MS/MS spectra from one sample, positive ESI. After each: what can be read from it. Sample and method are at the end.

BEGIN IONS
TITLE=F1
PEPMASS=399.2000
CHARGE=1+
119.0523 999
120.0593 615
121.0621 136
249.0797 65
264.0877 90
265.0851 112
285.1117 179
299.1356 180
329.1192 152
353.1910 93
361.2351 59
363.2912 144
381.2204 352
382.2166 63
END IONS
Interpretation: Tentative composition C21H27N4O4+. Much of the strong signal is not assigned to this ion. Observed at 10.8 min.

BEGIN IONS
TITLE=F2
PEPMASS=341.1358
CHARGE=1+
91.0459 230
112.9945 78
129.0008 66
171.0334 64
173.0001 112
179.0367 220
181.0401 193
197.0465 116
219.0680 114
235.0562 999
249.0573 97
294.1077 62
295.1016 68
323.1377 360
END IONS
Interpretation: Tentative composition C20H21O5+. This scan alone may not settle the call. Much of the strong signal is not assigned to this ion. Observed at 10.3 min.

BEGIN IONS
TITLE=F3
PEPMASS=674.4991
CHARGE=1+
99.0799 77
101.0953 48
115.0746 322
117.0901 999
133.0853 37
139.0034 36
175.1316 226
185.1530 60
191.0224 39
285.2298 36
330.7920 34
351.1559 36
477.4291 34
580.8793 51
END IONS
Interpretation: Tentatively PPG (11), CC(O)COC(C)COC(C)COC(C)COC(C)COC(C)COC(C)COC(C)COC(C)COC(C)COC(C)CO (C33H68O12, [M+NH4]+). Likely class: Organooxygen compounds. Observed at 10.9 min.
Peaks:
- 99.0799 C6H11O+
- 101.0953 C6H13O+
- 115.0746 C6H11O2+
- 117.0901 C6H13O2+
- 175.1316 C9H19O3+
- 185.1530 C11H21O2+
Candidates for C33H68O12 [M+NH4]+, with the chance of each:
- PPG (11), CC(O)COC(C)COC(C)COC(C)COC(C)COC(C)COC(C)COC(C)COC(C)COC(C)COC(C)CO: 0.68
- not listed: 0.32

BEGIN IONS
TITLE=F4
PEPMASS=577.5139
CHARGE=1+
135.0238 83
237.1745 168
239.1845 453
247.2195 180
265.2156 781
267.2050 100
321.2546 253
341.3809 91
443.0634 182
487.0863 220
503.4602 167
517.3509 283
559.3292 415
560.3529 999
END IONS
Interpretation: The ion is C37H69O4+. This scan alone may not settle the call. Observed at 10.8 min.

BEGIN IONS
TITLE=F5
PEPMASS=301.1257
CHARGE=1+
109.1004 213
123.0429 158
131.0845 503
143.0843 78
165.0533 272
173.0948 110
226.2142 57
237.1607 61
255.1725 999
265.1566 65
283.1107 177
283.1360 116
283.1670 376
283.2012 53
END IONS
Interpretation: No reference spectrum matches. No confident formula. Fragments with one fitting formula: 143.0843 C11H11+, 131.0845 C10H11+, 109.1004 C8H13+. Observed at 10.9 min.

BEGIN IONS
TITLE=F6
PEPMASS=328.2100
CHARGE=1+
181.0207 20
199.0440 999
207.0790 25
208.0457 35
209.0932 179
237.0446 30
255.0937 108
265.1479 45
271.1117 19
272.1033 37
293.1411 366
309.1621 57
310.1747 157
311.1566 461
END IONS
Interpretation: Tentative composition C17H30NO5+. This scan alone may not settle the call. Much of the strong signal is not assigned to this ion. Observed at 10.3 min.

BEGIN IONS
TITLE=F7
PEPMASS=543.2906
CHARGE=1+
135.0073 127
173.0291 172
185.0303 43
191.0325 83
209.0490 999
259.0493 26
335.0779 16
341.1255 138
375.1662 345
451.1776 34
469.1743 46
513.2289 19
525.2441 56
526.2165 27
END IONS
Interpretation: Tentative composition C31H43O8+. This scan alone may not settle the call. Much of the strong signal is not assigned to this ion. Observed at 11.0 min.

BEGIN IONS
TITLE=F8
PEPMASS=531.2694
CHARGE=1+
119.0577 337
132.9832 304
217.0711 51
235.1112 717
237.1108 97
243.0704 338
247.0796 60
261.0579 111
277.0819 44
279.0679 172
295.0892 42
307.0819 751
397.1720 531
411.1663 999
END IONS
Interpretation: Tentative composition C33H39O6+. This ion alone may not settle the call. Much of the strong signal is not assigned to this ion. Observed at 10.6 min.

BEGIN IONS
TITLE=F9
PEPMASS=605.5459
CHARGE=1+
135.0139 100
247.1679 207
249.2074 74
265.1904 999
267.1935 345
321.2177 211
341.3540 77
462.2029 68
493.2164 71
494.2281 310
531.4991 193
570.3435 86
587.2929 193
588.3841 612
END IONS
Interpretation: The ion is C39H73O4+. This scan alone may not settle the call. Observed at 11.1 min.

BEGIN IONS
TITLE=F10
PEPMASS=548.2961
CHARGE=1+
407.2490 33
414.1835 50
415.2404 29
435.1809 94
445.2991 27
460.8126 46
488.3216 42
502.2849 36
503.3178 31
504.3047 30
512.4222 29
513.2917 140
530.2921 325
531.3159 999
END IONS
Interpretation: Tentative composition C33H42NO6+. This scan alone may not settle the call. Much of the strong signal is not assigned to this ion. Observed at 10.7 min.

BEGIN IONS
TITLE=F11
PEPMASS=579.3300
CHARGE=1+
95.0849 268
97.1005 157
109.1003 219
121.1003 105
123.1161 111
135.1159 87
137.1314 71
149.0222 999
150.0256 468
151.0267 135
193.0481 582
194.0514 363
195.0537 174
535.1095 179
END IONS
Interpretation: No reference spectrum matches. No confident formula. Fragments with one fitting formula: 137.1314 C10H17+, 135.1159 C10H15+, 123.1161 C9H15+, 121.1003 C9H13+, 109.1003 C8H13+, 97.1005 C7H13+, 95.0849 C7H11+. Observed at 11.0 min.

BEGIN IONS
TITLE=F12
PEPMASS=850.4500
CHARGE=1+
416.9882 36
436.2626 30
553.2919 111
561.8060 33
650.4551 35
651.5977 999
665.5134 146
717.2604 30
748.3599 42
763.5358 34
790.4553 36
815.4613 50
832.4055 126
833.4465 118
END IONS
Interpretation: Tentative composition C42H69NNaO15+. Much of the strong signal is not assigned to this ion. Observed at 10.7 min.

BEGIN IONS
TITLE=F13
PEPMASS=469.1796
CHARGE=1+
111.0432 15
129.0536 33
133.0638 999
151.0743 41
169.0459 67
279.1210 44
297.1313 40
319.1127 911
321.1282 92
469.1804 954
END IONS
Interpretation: Ion C24H30NaO8+, likely [M+Na]+ of C24H30O8; structure open. Observed at 10.2 min.
Peaks:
- 133.0638 C9H9O+
- 151.0743 C9H11O2+
- 169.0459 C6H10NaO4+
- 279.1210 C15H19O5+
- 319.1127 C15H20NaO6+
- 321.1282 C15H22NaO6+
- 469.1804 precursor

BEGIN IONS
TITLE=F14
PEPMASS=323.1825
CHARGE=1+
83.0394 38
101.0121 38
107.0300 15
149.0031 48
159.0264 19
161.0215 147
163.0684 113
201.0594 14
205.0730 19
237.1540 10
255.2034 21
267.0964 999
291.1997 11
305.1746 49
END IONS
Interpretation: Tentative composition C18H27O5+. This scan alone may not settle the call. Much of the strong signal is not assigned to this ion. Observed at 10.7 min.

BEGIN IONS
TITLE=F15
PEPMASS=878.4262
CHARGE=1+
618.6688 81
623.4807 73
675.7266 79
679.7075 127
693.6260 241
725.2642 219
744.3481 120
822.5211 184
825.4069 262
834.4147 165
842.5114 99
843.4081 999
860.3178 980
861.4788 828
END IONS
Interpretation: Tentative composition C48H64NO14+. This ion alone may not settle the call. Much of the strong signal is not assigned to this ion. Observed at 10.0 min.

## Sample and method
Organism or sample type: Homo sapiens
MS platform: LTQ Orbitrap Velos
Preparation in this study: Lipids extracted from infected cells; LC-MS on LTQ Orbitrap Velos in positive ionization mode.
Treatment: icSARS-CoV delta ORF6 mutant infection
Material: cells
Time: 0 h post-infection
Dose: MOI 5
Method: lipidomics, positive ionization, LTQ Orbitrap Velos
Strain: 2B4
Dataset: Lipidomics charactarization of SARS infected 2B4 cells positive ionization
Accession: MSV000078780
